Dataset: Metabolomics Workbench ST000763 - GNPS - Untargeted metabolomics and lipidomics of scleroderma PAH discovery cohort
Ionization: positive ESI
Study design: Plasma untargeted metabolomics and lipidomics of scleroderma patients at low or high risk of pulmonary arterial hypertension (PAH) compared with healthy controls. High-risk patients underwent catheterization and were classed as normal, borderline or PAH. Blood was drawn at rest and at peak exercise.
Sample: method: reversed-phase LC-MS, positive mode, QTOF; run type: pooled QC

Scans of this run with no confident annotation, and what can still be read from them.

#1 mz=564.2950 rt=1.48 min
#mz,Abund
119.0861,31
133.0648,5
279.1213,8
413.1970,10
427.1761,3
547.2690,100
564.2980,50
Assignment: Best ion formula, uncertain: C33H42NO7+.
Peak formulas, by exact mass: 564.2980 C33H42NO7+ (precursor); 547.2690 C33H39O7+ (NH3 lost); 413.1970 C24H29O6+ (C9H13NO lost); 133.0648 C9H9O+; 119.0861 C9H11+

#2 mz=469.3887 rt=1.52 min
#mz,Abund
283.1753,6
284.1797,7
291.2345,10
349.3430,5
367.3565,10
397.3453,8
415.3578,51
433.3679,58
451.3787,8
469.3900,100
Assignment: Likely formula C28H52O5 ([M+H]+, ion C28H53O5+).
Peak formulas, by exact mass: 469.3900 C28H53O5+ (precursor); 451.3787 C28H51O4+ (H2O lost); 433.3679 C28H49O3+ (2 H2O lost); 415.3578 C28H47O2+ (3 H2O lost); 397.3453 C28H45O+ (H8O4 lost); 367.3565 C24H47O2+ (C4H6O3 lost)

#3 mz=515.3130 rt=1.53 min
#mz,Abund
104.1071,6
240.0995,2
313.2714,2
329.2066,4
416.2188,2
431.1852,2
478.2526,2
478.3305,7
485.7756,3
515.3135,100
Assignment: Low-mass fragments fit 104.1071 C5H14NO+. Possible markers: 104.1071 (choline). No formula scored well. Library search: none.

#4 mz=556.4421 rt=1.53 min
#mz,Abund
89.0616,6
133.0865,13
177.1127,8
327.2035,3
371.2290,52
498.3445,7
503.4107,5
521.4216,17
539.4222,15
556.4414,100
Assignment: [M+NH4]+ of C28H58O9; a weak lead is Octaethylene glycol monododecyl ether, CCCCCCCCCCCCOCCOCCOCCOCCOCCOCCOCCOCCO or something close to it. Likely class: Organooxygen compounds.
Peak formulas, by exact mass: 556.4414 C28H62NO9+ (precursor); 371.2290 C16H35O9+ (C12H27N lost); 327.2035 C14H31O8+; 177.1127 C8H17O4+; 133.0865 C6H13O3+
Structure candidates for C28H58O9 [M+NH4]+, most likely first: Octaethylene glycol monododecyl ether, CCCCCCCCCCCCOCCOCCOCCOCCOCCOCCOCCOCCO 0.60; CCCCCCCCCCC(C)OCCOCCOCCOCCOCCOCCOCCOCCO (in silico) 0.03; other 0.37

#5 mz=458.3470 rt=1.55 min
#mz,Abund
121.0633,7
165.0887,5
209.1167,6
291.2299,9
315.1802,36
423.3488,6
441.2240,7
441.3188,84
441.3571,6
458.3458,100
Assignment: Best ion formula, uncertain: C25H48NO6+. This scan alone may not settle the call.

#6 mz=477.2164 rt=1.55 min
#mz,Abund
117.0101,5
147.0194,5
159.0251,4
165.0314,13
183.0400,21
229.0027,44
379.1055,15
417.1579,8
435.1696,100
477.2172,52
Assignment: Best ion formula, uncertain: C22H39O7P2+.
Peak formulas, by exact mass: 477.2172 C22H39O7P2+ (precursor); 435.1696 C19H33O7P2+ (C3H6 lost); 417.1579 C19H31O6P2+ (C3H8O lost); 379.1055 C15H25O7P2+ (C7H14 lost); 229.0027 C5H11O6P2+; 165.0314 C5H10O4P+

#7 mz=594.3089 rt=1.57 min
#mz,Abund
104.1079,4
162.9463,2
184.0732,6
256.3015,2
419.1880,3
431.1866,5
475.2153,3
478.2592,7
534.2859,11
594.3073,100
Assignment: Low-mass fragments fit 104.1079 C5H14NO+. Possible markers: 104.1079 (choline). Formula candidates: C29H49NNaO8S+, score 0.09. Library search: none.

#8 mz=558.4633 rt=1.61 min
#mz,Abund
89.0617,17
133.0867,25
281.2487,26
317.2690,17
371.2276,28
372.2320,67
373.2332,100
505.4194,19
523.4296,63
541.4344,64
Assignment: Losses from the precursor: H2O + NH3 to 523.4296. Low-mass fragments fit 133.0867 C6H13O3+. Possible markers: 133.0867 (polyethylene glycol unit). No formula scored well. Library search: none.

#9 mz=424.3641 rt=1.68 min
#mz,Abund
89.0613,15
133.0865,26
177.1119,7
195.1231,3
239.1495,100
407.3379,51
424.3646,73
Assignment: [M+NH4]+ of C22H46O6; probably Laureth-5, CCCCCCCCCCCCOCCOCCOCCOCCOCCO or a near isomer.
Peak formulas, by exact mass: 424.3646 C22H50NO6+ (precursor); 407.3379 C22H47O6+ (NH3 lost); 239.1495 C10H23O6+ (C12H27N lost)
Structure candidates for C22H46O6 [M+NH4]+, most likely first: Laureth-5, CCCCCCCCCCCCOCCOCCOCCOCCOCCO 0.78; CCCCCCCCCCC(C)OCCOCCOCCOCCOCCO 0.04; other 0.18

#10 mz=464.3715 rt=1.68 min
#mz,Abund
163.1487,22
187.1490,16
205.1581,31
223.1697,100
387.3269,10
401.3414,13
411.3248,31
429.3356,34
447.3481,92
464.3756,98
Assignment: Likely formula C28H46O4 ([M+NH4]+, ion C28H50NO4+).
Peak formulas, by exact mass: 464.3756 C28H50NO4+ (precursor); 447.3481 C28H47O4+ (NH3 lost); 429.3356 C28H45O3+ (H2O + NH3 lost); 411.3248 C28H43O2+ (2 H2O + NH3 lost); 401.3414 C27H45O2+ (CH5NO2 lost); 387.3269 C26H43O2+ (C2H7NO2 lost); 223.1697 C14H23O2+; 205.1581 C14H21O+; 187.1490 C14H19+; 163.1487 C12H19+

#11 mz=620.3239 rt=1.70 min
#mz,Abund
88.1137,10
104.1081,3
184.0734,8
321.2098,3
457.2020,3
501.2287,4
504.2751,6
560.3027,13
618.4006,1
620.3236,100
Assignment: Losses from the precursor: C2H4O2 to 560.3027. Low-mass fragments fit 104.1081 C5H14NO+. Possible markers: 104.1081 (choline). No formula scored well. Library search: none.

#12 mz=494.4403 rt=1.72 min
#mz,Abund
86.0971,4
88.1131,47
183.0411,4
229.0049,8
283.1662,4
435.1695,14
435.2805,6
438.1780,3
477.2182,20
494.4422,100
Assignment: Low-mass fragments fit 88.1131 C5H14N+, 86.0971 C5H12N+. No formula scored well. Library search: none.

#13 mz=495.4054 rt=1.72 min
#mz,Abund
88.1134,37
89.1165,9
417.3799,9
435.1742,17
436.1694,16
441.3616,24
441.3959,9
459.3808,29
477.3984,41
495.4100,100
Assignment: Losses from the precursor: H2O to 477.3984. No formula scored well. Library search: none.

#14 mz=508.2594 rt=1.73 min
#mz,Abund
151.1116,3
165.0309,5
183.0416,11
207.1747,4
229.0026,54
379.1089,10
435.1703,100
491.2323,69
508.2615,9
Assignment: Best ion formula, uncertain: C23H44NO7P2+.
Peak formulas, by exact mass: 508.2615 C23H44NO7P2+ (precursor); 491.2323 C23H41O7P2+ (NH3 lost); 435.1703 C19H33O7P2+ (C4H11N lost); 379.1089 C15H25O7P2+ (C8H19N lost); 229.0026 C5H11O6P2+; 165.0309 C5H10O4P+

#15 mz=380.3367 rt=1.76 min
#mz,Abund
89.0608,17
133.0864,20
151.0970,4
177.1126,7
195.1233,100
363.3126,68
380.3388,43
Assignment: [M+NH4]+ of C20H42O5; probably 3,6,9,12-Tetraoxatetracosan-1-ol, CCCCCCCCCCCCOCCOCCOCCOCCO or a near isomer.
Peak formulas, by exact mass: 380.3388 C20H46NO5+ (precursor); 363.3126 C20H43O5+ (NH3 lost); 195.1233 C8H19O5+ (C12H27N lost)
Structure candidates for C20H42O5 [M+NH4]+, most likely first: 3,6,9,12-Tetraoxatetracosan-1-ol, CCCCCCCCCCCCOCCOCCOCCOCCO 0.79; 2-[2-[2-[2-(3-methylundecoxy)ethoxy]ethoxy]ethoxy]ethanol, CCCCCCCCC(C)CCOCCOCCOCCOCCO 0.04; other 0.17

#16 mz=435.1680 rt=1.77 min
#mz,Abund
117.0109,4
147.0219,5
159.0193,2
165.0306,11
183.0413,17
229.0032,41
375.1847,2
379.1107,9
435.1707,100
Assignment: Likely formula C19H32O7P2 ([M+H]+, ion C19H33O7P2+).
Peak formulas, by exact mass: 435.1707 C19H33O7P2+ (precursor); 229.0032 C5H11O6P2+; 165.0306 C5H10O4P+; 147.0219 C5H8O3P+
Structure candidates for C19H32O7P2 [M+H]+, most likely first: CC(C)(C)c1ccc(OP2OCC(CO)(COP(O)O)CO2)c(C(C)(C)C)c1 (in silico) 0.18; other 0.82

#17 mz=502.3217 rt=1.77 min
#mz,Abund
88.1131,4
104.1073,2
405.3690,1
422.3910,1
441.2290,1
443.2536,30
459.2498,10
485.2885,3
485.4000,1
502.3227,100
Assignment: Low-mass fragments fit 104.1073 C5H14NO+, 88.1131 C5H14N+. No formula scored well. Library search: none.

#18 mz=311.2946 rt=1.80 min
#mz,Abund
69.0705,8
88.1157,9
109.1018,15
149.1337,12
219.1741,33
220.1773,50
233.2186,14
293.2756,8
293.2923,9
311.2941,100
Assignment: Best ion formula, uncertain: C20H39O2+.

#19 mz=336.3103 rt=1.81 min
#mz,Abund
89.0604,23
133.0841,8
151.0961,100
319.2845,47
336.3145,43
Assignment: [M+NH4]+ of C18H38O4; probably Triethylene Glycol Monododecyl Ether, CCCCCCCCCCCCOCCOCCOCCO or a near isomer.
Peak formulas, by exact mass: 336.3145 C18H42NO4+ (precursor); 319.2845 C18H39O4+ (NH3 lost); 151.0961 C6H15O4+ (C12H27N lost)
Structure candidates for C18H38O4 [M+NH4]+, most likely first: Triethylene Glycol Monododecyl Ether, CCCCCCCCCCCCOCCOCCOCCO 0.80; 2-[2-[2-(10-methylundecoxy)ethoxy]ethoxy]ethanol, CC(C)CCCCCCCCCOCCOCCOCCO 0.03; other 0.17

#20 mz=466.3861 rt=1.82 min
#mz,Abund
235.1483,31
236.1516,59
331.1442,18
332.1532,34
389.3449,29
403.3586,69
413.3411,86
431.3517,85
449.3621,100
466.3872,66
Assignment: Best ion formula, uncertain: C28H52NO4+.
Peak formulas, by exact mass: 466.3872 C28H52NO4+ (precursor); 449.3621 C28H49O4+ (NH3 lost); 431.3517 C28H47O3+ (H2O + NH3 lost); 413.3411 C28H45O2+ (2 H2O + NH3 lost); 403.3586 C27H47O2+ (CH5NO2 lost); 235.1483 C18H19+
Structure candidates for C28H48O4 [M+NH4]+, most likely first: CC(C)CCCC(C)C1CCC2C(CC(=O)O)C(C3(C)CCC(O)CC3=O)CCC2(C)C1 0.21; CC=CCC1C(CC)C=CC(CCCCCCCC(=O)O)C1CCCCCCCC(=O)O 0.03; other 0.76

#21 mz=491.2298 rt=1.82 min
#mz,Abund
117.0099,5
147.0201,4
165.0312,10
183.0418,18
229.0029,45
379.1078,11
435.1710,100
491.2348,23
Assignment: Best ion formula, uncertain: C23H41O7P2+. Likely class: Benzene and substituted derivatives.
Peak formulas, by exact mass: 491.2348 C23H41O7P2+ (precursor); 435.1710 C19H33O7P2+ (C4H8 lost); 379.1078 C15H25O7P2+ (C8H16 lost); 229.0029 C5H11O6P2+; 165.0312 C5H10O4P+; 147.0201 C5H8O3P+

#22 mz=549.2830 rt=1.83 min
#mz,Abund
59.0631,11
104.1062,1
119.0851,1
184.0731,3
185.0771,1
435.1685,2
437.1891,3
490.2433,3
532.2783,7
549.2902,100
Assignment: Low-mass fragments fit 119.0851 C9H11+, 104.1062 C5H14NO+. No formula scored well. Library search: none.

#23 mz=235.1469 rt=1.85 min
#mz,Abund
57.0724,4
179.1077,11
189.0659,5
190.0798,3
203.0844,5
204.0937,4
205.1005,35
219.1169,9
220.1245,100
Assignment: Formula candidates: C18H19+, score 0.88; C10H23N2O2S+, score 0.11. Under C18H19+: peaks explained: 219.1169 C17H15+, 205.1005 C16H13+. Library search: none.

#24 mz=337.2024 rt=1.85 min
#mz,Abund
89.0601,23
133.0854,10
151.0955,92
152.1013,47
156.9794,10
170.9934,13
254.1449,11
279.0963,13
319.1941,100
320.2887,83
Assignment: Losses from the precursor: H2O to 319.1941. Low-mass fragments fit 89.0601 C4H9O2+. Possible markers: 89.0601 (polyethylene glycol unit). No formula scored well. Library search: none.

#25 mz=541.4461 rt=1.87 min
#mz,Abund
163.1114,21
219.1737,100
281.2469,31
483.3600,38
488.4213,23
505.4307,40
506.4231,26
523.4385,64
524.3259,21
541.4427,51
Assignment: Best ion formula, uncertain: C32H61O6+. This scan alone may not settle the call.
Peak formulas, by exact mass: 541.4427 C32H61O6+ (precursor); 523.4385 C32H59O5+ (H2O lost); 488.4213 C32H56O3+•; 281.2469 C18H33O2+; 219.1737 C15H23O+; 163.1114 C11H15O+

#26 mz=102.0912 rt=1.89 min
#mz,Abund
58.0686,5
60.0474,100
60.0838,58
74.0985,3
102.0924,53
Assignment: Best ion formula, uncertain: C5H12NO+.

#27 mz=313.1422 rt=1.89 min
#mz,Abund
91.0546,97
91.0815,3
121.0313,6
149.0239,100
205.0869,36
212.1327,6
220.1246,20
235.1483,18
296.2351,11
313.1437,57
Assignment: [M+H]+ of C19H20O4; probably Benzyl butyl phthalate, CCCCOC(=O)c1ccccc1C(=O)OCc1ccccc1 or a near isomer.
Peak formulas, by exact mass: 313.1437 C19H21O4+ (precursor); 235.1483 C18H19+ (CH2O4 lost); 220.1246 C17H16+•; 205.0869 C12H13O3+ (C7H8O lost); 149.0239 C8H5O3+ (C11H16O lost); 91.0546 C7H7+
Structure candidates for C19H20O4 [M+H]+, most likely first: Benzyl butyl phthalate, CCCCOC(=O)c1ccccc1C(=O)OCc1ccccc1 0.44; other 0.56

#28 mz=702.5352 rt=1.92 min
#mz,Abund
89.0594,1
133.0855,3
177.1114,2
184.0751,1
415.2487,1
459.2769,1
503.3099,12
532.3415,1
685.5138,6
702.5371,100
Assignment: Best ion formula, uncertain: C35H76NO12+.
Peak formulas, by exact mass: 702.5371 C35H76NO12+ (precursor); 685.5138 C35H73O12+ (NH3 lost); 503.3099 C22H47O12+ (C13H29N lost); 184.0751 C12H10NO+; 177.1114 C8H17O4+; 133.0855 C6H13O3+; 89.0594 C4H9O2+
Structure candidates for C35H72O12 [M+NH4]+, most likely first: CCCCCCCCCCCCCOCCOCCOCCOCCOCCOCCOCCOCCOCCOCCOCCO 0.13; CCCCCCCCCCCC(C)OCCOCCOCCOCCOCCOCCOCCOCCOCCOCCOCCO (in silico) 0.08; other 0.79

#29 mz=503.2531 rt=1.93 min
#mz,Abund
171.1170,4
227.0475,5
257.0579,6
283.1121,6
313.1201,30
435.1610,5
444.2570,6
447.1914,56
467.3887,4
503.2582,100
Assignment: Losses from the precursor: C4H8 to 447.1914. Low-mass fragments fit 171.1170 C13H15+. No formula scored well. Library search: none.

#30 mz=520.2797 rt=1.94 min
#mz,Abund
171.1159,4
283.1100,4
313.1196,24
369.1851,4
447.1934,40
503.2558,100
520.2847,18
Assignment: Losses from the precursor: NH3 to 503.2558. Formula candidates: C30H38N3O5+, score 0.69. Under C30H38N3O5+: fragment formulas: 503.2558 C30H35N2O5+, 447.1934 C26H27N2O5+, 313.1196 C17H17N2O4+, 283.1100 C16H15N2O3+. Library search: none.
